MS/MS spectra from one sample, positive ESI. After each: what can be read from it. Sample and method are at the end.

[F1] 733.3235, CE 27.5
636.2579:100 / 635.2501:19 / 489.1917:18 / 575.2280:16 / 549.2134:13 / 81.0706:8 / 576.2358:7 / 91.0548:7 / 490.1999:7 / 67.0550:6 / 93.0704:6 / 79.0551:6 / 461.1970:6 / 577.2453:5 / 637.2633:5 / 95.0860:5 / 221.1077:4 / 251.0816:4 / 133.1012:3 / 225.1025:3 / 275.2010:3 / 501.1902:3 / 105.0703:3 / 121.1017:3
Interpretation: By mass alone: 93.0704 C7H9+, 91.0548 C7H7+, 81.0706 C6H9+.

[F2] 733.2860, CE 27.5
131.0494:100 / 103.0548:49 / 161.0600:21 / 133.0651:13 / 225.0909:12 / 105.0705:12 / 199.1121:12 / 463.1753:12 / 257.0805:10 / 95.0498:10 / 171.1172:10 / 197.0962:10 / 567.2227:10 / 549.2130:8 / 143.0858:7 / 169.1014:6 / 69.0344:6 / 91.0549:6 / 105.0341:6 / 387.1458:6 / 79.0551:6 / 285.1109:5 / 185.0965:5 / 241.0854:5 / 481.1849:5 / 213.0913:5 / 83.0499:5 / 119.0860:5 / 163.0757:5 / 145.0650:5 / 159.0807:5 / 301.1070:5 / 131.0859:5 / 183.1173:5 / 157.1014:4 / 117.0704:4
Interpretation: Likely formula C40H44O13 ([M+H]+, ion C40H45O13+). Estimated probability 0.83.
Peaks: 567.2227 = C31H35O10+ | 549.2130 = C31H33O9+ | 463.1753 = C27H27O7+ | 387.1458 = C21H23O7+ | 301.1070 = C17H17O5+ | 225.0909 = C15H13O2+ | 213.0913 = C14H13O2+ | 199.1121 = C14H15O+ | 197.0962 = C14H13O+ | 185.0965 = C13H13O+ | 183.1173 = C14H15+ | 171.1172 = C13H15+ | 169.1014 = C13H13+ | 163.0757 = C10H11O2+ | 161.0600 = C10H9O2+ | 159.0807 = C11H11O+ | 157.1014 = C12H13+ | 145.0650 = C10H9O+ | 143.0858 = C11H11+ | 133.0651 = C9H9O+ | 131.0859 = C10H11+ | 131.0494 = C9H7O+ | 119.0860 = C9H11+ | 117.0704 = C9H9+ | 105.0705 = C8H9+ | 105.0341 = C7H5O+ | 103.0548 = C8H7+ | 95.0498 = C6H7O+ | 91.0549 = C7H7+ | 83.0499 = C5H7O+ | 79.0551 = C6H7+ | 69.0344 = C4H5O+

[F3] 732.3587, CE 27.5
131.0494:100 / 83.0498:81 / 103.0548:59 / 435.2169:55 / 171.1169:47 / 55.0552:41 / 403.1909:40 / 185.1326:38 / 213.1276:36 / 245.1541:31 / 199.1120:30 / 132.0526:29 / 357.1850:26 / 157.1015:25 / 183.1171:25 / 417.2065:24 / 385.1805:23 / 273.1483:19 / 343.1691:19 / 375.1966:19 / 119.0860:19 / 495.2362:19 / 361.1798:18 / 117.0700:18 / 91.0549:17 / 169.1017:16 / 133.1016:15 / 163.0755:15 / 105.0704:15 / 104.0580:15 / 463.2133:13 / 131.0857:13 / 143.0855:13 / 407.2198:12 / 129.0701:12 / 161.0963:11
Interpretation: Ranked ion formulas (unconfirmed): C38H54NO13+ 0.51. Assuming C38H54NO13+: peaks explained: 463.2133 C28H31O6+, 435.2169 C27H31O5+, 417.2065 C27H29O4+, 403.1909 C26H27O4+, 385.1805 C26H25O3+, 375.1966 C25H27O3+, 361.1798 C24H25O3+, 357.1850 C25H25O2+, 343.1691 C24H23O2+, 245.1541 C16H21O2+, 213.1276 C15H17O+, 199.1120 C14H15O+, 185.1326 C14H17+, 183.1171 C14H15+, 171.1169 C13H15+, 169.1017 C13H13+, 163.0755 C10H11O2+, 161.0963 C11H13O+, 157.1015 C12H13+, 143.0855 C11H11+, 133.1016 C10H13+, 131.0857 C10H11+, 131.0494 C9H7O+, 129.0701 C10H9+, 119.0860 C9H11+, 117.0700 C9H9+, 105.0704 C8H9+, 103.0548 C8H7+, 91.0549 C7H7+, 83.0498 C5H7O+, 55.0552 C4H7+.

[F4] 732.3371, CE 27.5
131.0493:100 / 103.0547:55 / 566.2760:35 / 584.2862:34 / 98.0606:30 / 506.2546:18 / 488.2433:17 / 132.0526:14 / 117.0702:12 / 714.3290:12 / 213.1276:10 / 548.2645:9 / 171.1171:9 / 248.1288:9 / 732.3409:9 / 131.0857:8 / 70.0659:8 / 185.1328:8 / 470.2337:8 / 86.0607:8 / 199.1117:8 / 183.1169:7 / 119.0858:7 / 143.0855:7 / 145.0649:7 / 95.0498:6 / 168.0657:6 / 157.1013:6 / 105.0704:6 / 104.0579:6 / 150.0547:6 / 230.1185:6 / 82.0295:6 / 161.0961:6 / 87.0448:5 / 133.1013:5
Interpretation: Best ion formula, uncertain: C41H50NO11+. Estimated probability 0.59.
Peaks: 732.3409 = C41H50NO11+ precursor | 714.3290 = C41H48NO10+ (loss of H2O) | 584.2862 = C32H42NO9+ | 566.2760 = C32H40NO8+ | 548.2645 = C32H38NO7+ | 506.2546 = C30H36NO6+ | 488.2433 = C30H34NO5+ | 470.2337 = C30H32NO4+ | 248.1288 = C14H18NO3+ | 230.1185 = C14H16NO2+ | 213.1276 = C15H17O+ | 199.1117 = C14H15O+ | 185.1328 = C14H17+ | 183.1169 = C14H15+ | 171.1171 = C13H15+ | 168.0657 = C8H10NO3+ | 161.0961 = C11H13O+ | 157.1013 = C12H13+ | 150.0547 = C8H8NO2+ | 145.0649 = C10H9O+ | 143.0855 = C11H11+ | 133.1013 = C10H13+ | 131.0857 = C10H11+ | 131.0493 = C9H7O+ | 119.0858 = C9H11+ | 117.0702 = C9H9+ | 105.0704 = C8H9+ | 103.0547 = C8H7+ | 98.0606 = C5H8NO+ | 95.0498 = C6H7O+ | 87.0448 = C4H7O2+ | 86.0607 = C4H8NO+ | 82.0295 = C4H4NO+ | 70.0659 = C4H8N+

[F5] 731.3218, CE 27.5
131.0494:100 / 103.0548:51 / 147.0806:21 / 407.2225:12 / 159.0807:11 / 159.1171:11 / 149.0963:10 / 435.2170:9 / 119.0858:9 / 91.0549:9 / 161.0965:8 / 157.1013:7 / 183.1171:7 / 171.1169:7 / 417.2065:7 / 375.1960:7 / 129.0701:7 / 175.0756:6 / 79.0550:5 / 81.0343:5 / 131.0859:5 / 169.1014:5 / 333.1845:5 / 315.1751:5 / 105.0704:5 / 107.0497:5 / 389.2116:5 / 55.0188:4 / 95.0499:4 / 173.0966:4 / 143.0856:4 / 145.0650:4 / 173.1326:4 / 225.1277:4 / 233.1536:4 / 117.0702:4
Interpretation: Ranked ion formulas (unconfirmed): C45H47O9+ 0.57. Top candidate: [M+H]+ of C45H46O9. Assuming C45H47O9+: fragments: 435.2170 C27H31O5+, 417.2065 C27H29O4+, 407.2225 C26H31O4+, 389.2116 C26H29O3+, 375.1960 C25H27O3+, 315.1751 C23H23O+, 183.1171 C14H15+, 175.0756 C11H11O2+, 173.0966 C12H13O+, 171.1169 C13H15+, 169.1014 C13H13+, 161.0965 C11H13O+, 159.1171 C12H15+, 159.0807 C11H11O+, 157.1013 C12H13+, 149.0963 C10H13O+, 147.0806 C10H11O+, 131.0859 C10H11+, 131.0494 C9H7O+, 129.0701 C10H9+, 119.0858 C9H11+, 107.0497 C7H7O+, 105.0704 C8H9+, 103.0548 C8H7+, 95.0499 C6H7O+, 91.0549 C7H7+, 81.0343 C5H5O+, 79.0550 C6H7+, 55.0188 C3H3O+.

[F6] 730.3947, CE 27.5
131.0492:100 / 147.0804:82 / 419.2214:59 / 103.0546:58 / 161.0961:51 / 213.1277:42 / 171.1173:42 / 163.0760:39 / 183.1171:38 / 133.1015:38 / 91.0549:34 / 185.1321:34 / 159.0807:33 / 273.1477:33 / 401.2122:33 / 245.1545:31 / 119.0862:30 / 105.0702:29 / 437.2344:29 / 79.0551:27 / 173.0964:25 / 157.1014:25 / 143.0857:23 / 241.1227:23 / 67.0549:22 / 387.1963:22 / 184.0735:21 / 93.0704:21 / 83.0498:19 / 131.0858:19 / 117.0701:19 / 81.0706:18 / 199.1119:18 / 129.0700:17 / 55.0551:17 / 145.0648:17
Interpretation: By mass alone: 171.1173 C13H15+, 161.0961 C11H13O+, 157.1014 C12H13+, 147.0804 C10H11O+, 145.0648 C10H9O+, 143.0857 C11H11+, 133.1015 C10H13+, 131.0858 C10H11+, 129.0700 C10H9+, 119.0862 C9H11+, 117.0701 C9H9+, 105.0702 C8H9+, 103.0546 C8H7+, 93.0704 C7H9+, 91.0549 C7H7+, 83.0498 C5H7O+, 81.0706 C6H9+, 67.0549 C5H7+. Possible markers: 91.0549 (benzyl or tropylium).

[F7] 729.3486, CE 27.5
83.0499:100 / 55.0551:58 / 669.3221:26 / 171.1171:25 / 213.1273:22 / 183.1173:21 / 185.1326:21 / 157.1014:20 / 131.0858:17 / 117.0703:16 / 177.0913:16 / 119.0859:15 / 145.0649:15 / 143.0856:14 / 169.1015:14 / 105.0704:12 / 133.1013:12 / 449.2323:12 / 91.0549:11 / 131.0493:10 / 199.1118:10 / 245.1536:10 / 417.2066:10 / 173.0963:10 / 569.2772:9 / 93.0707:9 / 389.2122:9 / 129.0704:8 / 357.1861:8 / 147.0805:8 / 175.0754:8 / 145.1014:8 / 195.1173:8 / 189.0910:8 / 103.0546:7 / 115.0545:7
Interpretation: Best ion formula, uncertain: C39H53O13+. Estimated probability 0.58.
Peaks: 569.2772 = C32H41O9+ | 449.2323 = C28H33O5+ | 417.2066 = C27H29O4+ | 389.2122 = C26H29O3+ | 357.1861 = C25H25O2+ | 245.1536 = C16H21O2+ | 213.1273 = C15H17O+ | 199.1118 = C14H15O+ | 195.1173 = C15H15+ | 189.0910 = C12H13O2+ | 185.1326 = C14H17+ | 183.1173 = C14H15+ | 177.0913 = C11H13O2+ | 175.0754 = C11H11O2+ | 173.0963 = C12H13O+ | 171.1171 = C13H15+ | 169.1015 = C13H13+ | 157.1014 = C12H13+ | 147.0805 = C10H11O+ | 145.1014 = C11H13+ | 145.0649 = C10H9O+ | 143.0856 = C11H11+ | 133.1013 = C10H13+ | 131.0858 = C10H11+ | 131.0493 = C9H7O+ | 129.0704 = C10H9+ | 119.0859 = C9H11+ | 117.0703 = C9H9+ | 115.0545 = C9H7+ | 105.0704 = C8H9+ | 103.0546 = C8H7+ | 93.0707 = C7H9+ | 91.0549 = C7H7+ | 83.0499 = C5H7O+ | 55.0551 = C4H7+

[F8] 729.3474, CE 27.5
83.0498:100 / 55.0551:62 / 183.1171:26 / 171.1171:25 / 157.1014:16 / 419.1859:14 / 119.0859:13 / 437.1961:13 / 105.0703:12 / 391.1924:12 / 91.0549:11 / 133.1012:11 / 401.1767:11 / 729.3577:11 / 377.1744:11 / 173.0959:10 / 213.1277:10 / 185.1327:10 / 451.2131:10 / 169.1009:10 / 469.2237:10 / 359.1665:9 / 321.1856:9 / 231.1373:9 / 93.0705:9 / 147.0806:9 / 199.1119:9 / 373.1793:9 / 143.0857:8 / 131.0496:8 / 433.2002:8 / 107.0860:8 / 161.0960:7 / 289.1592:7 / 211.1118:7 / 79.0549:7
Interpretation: By mass alone: 171.1171 C13H15+, 157.1014 C12H13+, 143.0857 C11H11+, 133.1012 C10H13+, 119.0859 C9H11+, 107.0860 C8H11+, 105.0703 C8H9+, 93.0705 C7H9+, 91.0549 C7H7+, 83.0498 C5H7O+, 79.0549 C6H7+.

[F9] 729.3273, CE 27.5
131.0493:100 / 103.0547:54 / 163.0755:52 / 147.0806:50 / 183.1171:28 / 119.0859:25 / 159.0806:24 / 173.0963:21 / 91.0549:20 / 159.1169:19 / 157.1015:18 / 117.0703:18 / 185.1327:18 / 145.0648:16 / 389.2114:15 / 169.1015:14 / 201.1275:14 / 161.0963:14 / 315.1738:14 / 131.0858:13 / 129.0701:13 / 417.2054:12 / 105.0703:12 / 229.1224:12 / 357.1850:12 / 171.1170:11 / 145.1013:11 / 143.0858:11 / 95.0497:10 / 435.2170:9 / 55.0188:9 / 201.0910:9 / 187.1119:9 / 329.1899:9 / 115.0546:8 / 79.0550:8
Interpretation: Best ion formula, uncertain: C42H49O11+. Estimated probability 0.58.
Chance of each structure for C42H48O11 [M+H]+: 15% Taxuspine A, C=C1C(OC(=O)C=Cc2ccccc2)CC(OC(C)=O)C2(C)C1CC1(C(C)(C)O)CC(OC(C)=O)C(C)=C1C(OC(=O)c1ccccc1)C2OC(C)=O | 9% C=C1C(OC(C)=O)CC(OC(C)=O)C2(C)C1CC1(C(C)(C)O)CC(OC(=O)C=Cc3ccccc3)C(C)=C1C(OC(=O)c1ccccc1)C2OC(C)=O | 76% something else
Peaks: 435.2170 = C27H31O5+ | 389.2114 = C26H29O3+ | 357.1850 = C25H25O2+ | 329.1899 = C24H25O+ | 229.1224 = C15H17O2+ | 201.1275 = C14H17O+ | 201.0910 = C13H13O2+ | 187.1119 = C13H15O+ | 185.1327 = C14H17+ | 183.1171 = C14H15+ | 173.0963 = C12H13O+ | 171.1170 = C13H15+ | 169.1015 = C13H13+ | 163.0755 = C10H11O2+ | 161.0963 = C11H13O+ | 159.1169 = C12H15+ | 159.0806 = C11H11O+ | 157.1015 = C12H13+ | 147.0806 = C10H11O+ | 145.1013 = C11H13+ | 145.0648 = C10H9O+ | 143.0858 = C11H11+ | 131.0858 = C10H11+ | 131.0493 = C9H7O+ | 129.0701 = C10H9+ | 119.0859 = C9H11+ | 117.0703 = C9H9+ | 115.0546 = C9H7+ | 105.0703 = C8H9+ | 103.0547 = C8H7+ | 95.0497 = C6H7O+ | 91.0549 = C7H7+ | 79.0550 = C6H7+ | 55.0188 = C3H3O+

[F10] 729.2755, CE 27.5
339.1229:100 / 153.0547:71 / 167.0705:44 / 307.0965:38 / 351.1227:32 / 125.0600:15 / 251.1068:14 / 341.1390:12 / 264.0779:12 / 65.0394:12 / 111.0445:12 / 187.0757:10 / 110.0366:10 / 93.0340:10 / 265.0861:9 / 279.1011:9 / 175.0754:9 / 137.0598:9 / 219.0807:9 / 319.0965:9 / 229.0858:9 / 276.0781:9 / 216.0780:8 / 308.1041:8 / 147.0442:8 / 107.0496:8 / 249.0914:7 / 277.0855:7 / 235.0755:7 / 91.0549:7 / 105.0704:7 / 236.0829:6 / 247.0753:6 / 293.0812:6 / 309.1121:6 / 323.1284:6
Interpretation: Best ion formula, uncertain: C37H45O15+. Estimated probability 0.83.
Peaks: 351.1227 = C21H19O5+ | 341.1390 = C20H21O5+ | 339.1229 = C20H19O5+ | 323.1284 = C20H19O4+ | 319.0965 = C20H15O4+ | 309.1121 = C19H17O4+ | 307.0965 = C19H15O4+ | 293.0812 = C18H13O4+ | 265.0861 = C17H13O3+ | 264.0779 = C17H12O3+• | 251.1068 = C17H15O2+ | 249.0914 = C17H13O2+ | 247.0753 = C17H11O2+ | 235.0755 = C16H11O2+ | 229.0858 = C14H13O3+ | 219.0807 = C16H11O+ | 187.0757 = C12H11O2+ | 175.0754 = C11H11O2+ | 167.0705 = C9H11O3+ | 153.0547 = C8H9O3+ | 147.0442 = C9H7O2+ | 137.0598 = C8H9O2+ | 125.0600 = C7H9O2+ | 111.0445 = C6H7O2+ | 110.0366 = C6H6O2+• | 107.0496 = C7H7O+ | 105.0704 = C8H9+ | 93.0340 = C6H5O+ | 91.0549 = C7H7+ | 65.0394 = C5H5+

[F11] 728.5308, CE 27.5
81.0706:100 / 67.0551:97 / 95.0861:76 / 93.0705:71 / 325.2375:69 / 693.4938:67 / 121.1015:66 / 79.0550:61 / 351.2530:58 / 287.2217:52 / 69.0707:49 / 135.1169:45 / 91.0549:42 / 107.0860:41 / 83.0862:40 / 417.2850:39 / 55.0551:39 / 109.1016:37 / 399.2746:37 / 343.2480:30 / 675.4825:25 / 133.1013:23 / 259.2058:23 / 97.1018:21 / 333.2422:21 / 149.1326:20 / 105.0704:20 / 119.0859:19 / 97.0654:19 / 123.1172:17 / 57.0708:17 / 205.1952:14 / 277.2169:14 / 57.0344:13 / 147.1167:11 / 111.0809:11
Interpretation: Likely formula C40H70O10 ([M+NH4]+, ion C40H74NO10+). Estimated probability 0.79.
Peaks: 693.4938 = C40H69O9+ (loss of H2O + NH3) | 417.2850 = C22H41O7+ | 399.2746 = C22H39O6+ | 351.2530 = C21H35O4+ | 343.2480 = C19H35O5+ | 325.2375 = C19H33O4+ | 287.2217 = C16H31O4+ | 277.2169 = C18H29O2+ | 259.2058 = C18H27O+ | 205.1952 = C15H25+ | 149.1326 = C11H17+ | 147.1167 = C11H15+ | 135.1169 = C10H15+ | 133.1013 = C10H13+ | 123.1172 = C9H15+ | 121.1015 = C9H13+ | 119.0859 = C9H11+ | 111.0809 = C7H11O+ | 109.1016 = C8H13+ | 107.0860 = C8H11+ | 105.0704 = C8H9+ | 97.1018 = C7H13+ | 97.0654 = C6H9O+ | 95.0861 = C7H11+ | 93.0705 = C7H9+ | 91.0549 = C7H7+ | 83.0862 = C6H11+ | 81.0706 = C6H9+ | 79.0550 = C6H7+ | 69.0707 = C5H9+ | 67.0551 = C5H7+ | 57.0708 = C4H9+ | 57.0344 = C3H5O+ | 55.0551 = C4H7+

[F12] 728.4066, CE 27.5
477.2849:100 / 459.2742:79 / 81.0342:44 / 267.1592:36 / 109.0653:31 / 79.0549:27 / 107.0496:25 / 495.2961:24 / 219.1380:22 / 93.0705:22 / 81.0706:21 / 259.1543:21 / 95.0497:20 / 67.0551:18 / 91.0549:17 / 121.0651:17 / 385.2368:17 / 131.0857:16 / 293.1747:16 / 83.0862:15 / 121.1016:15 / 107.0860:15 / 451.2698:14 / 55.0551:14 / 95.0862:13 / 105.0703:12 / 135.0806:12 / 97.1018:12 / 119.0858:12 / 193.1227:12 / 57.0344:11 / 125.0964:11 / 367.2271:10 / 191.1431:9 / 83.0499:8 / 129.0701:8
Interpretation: By mass alone: 135.0806 C9H11O+, 131.0857 C10H11+, 129.0701 C10H9+, 125.0964 C8H13O+, 121.1016 C9H13+, 121.0651 C8H9O+, 119.0858 C9H11+, 109.0653 C7H9O+, 107.0860 C8H11+, 107.0496 C7H7O+, 105.0703 C8H9+, 97.1018 C7H13+, 95.0862 C7H11+, 95.0497 C6H7O+, 93.0705 C7H9+, 91.0549 C7H7+, 83.0862 C6H11+, 83.0499 C5H7O+, 81.0706 C6H9+, 81.0342 C5H5O+, 79.0549 C6H7+. Possible markers: 91.0549 (benzyl or tropylium).

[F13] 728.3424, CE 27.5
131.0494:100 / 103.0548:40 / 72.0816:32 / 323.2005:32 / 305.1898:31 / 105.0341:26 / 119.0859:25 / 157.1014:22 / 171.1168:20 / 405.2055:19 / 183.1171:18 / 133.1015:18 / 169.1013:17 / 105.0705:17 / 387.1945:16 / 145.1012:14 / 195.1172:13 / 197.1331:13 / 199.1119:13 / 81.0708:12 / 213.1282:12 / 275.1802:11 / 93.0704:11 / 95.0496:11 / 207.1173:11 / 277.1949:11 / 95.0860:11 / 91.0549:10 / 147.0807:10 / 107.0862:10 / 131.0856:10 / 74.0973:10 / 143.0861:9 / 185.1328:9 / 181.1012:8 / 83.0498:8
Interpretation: By mass alone: 171.1168 C13H15+, 169.1013 C13H13+, 157.1014 C12H13+, 145.1012 C11H13+, 143.0861 C11H11+, 133.1015 C10H13+, 131.0856 C10H11+, 119.0859 C9H11+, 107.0862 C8H11+, 105.0705 C8H9+, 103.0548 C8H7+, 95.0860 C7H11+, 95.0496 C6H7O+, 93.0704 C7H9+, 91.0549 C7H7+, 83.0498 C5H7O+.

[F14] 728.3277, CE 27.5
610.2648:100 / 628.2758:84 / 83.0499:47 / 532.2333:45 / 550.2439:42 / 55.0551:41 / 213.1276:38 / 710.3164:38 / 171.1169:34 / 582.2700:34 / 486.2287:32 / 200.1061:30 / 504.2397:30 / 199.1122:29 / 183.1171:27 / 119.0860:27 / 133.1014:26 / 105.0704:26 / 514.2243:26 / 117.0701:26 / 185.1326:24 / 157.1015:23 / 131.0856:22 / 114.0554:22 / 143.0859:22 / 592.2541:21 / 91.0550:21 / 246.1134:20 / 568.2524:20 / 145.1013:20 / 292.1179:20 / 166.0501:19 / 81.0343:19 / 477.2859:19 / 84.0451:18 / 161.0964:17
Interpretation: Best ion formula, uncertain: C38H50NO13+. Estimated probability 0.58.
Peaks: 628.2758 = C33H42NO11+ | 610.2648 = C33H40NO10+ | 592.2541 = C33H38NO9+ | 582.2700 = C32H40NO9+ | 568.2524 = C28H40O12+• | 550.2439 = C31H36NO8+ | 532.2333 = C31H34NO7+ | 504.2397 = C30H34NO6+ | 486.2287 = C30H32NO5+ | 477.2859 = C27H41O7+ | 292.1179 = C15H18NO5+ | 246.1134 = C14H16NO3+ | 213.1276 = C15H17O+ | 199.1122 = C14H15O+ | 185.1326 = C14H17+ | 183.1171 = C14H15+ | 171.1169 = C13H15+ | 166.0501 = C8H8NO3+ | 161.0964 = C11H13O+ | 157.1015 = C12H13+ | 145.1013 = C11H13+ | 143.0859 = C11H11+ | 133.1014 = C10H13+ | 131.0856 = C10H11+ | 119.0860 = C9H11+ | 117.0701 = C9H9+ | 114.0554 = C5H8NO2+ | 105.0704 = C8H9+ | 91.0550 = C7H7+ | 84.0451 = C4H6NO+ | 83.0499 = C5H7O+ | 81.0343 = C5H5O+ | 55.0551 = C4H7+

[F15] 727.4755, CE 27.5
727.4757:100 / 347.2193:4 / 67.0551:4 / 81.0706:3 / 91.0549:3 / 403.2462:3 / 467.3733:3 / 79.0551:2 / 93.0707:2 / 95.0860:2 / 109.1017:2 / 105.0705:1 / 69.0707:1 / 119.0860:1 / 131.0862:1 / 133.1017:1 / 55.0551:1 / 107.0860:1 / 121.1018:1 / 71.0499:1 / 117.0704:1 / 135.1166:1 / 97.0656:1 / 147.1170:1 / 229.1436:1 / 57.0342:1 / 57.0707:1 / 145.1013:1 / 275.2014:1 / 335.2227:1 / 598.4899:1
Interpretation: By mass alone: 147.1170 C11H15+, 145.1013 C11H13+, 133.1017 C10H13+, 131.0862 C10H11+, 121.1018 C9H13+, 119.0860 C9H11+, 117.0704 C9H9+, 109.1017 C8H13+, 107.0860 C8H11+, 105.0705 C8H9+, 97.0656 C6H9O+, 95.0860 C7H11+, 91.0549 C7H7+, 81.0706 C6H9+. Possible markers: 91.0549 (benzyl or tropylium).

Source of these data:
Source given for the study: Melia azedarach
Instrument: Q Exactive
Title: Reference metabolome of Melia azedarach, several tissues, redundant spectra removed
